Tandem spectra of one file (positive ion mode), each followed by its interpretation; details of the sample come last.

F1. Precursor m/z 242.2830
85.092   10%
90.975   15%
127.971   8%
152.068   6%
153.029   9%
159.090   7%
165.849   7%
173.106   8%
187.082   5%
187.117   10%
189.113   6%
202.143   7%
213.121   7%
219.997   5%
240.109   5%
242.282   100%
Ion formula C16H36N+; adduct and structure open. A better scan would help confirm this. Retention 875 s.

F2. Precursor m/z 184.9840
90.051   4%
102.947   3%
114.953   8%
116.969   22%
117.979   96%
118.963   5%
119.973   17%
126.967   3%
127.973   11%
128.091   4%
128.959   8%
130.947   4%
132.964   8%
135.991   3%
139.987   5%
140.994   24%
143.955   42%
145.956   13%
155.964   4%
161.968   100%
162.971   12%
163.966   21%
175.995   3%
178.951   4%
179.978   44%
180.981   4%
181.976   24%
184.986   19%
Reads as inorganic or metal-containing ion. Confidence 0.80. Retention 879 s.

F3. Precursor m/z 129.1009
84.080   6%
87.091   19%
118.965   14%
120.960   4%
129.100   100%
Tentative composition C6H13N2O+. Confidence 0.78. Retention 877 s.
Peak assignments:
  m/z 129.100 C6H13N2O+ precursor
  m/z 87.091 C4H11N2+ loss of C2H2O
  m/z 84.080 C5H10N+ loss of CH3NO

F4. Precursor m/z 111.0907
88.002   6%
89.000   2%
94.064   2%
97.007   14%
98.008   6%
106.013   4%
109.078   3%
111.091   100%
Tentative composition C6H11N2+. A better scan would help confirm this. Retention 876 s.

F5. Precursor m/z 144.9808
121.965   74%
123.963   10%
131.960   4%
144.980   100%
Reads as inorganic or metal-containing ion. A better scan would help confirm this. Confidence 0.77. Retention 875 s.

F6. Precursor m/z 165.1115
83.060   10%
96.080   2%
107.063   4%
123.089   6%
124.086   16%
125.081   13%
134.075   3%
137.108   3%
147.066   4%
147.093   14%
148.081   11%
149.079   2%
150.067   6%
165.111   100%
Tentative composition C6H14N4Na+. This spectrum alone may not be enough to confirm it. Retention 876 s.

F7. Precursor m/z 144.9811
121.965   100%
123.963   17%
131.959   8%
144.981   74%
Reads as inorganic or metal-containing ion. Confidence 0.80. Retention 876 s.

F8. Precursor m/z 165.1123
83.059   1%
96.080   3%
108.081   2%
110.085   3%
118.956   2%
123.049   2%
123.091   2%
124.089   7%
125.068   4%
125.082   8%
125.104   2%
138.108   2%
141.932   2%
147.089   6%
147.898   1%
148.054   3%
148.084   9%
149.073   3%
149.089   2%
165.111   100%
Ion formula C8H13N4+; adduct and structure open. A better scan would help confirm this. Retention 875 s.

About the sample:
Source: Citrus sinensis
Acquired on: maXis 4G
Study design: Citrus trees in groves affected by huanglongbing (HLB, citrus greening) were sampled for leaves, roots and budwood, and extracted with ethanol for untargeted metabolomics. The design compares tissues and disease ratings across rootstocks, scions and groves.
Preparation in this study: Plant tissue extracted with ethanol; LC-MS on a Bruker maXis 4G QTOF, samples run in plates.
Strain: Temple
Material: Roots
Genotype: rootstock: Cleopatra Mandarin
Hlb disease rating: 3
Study: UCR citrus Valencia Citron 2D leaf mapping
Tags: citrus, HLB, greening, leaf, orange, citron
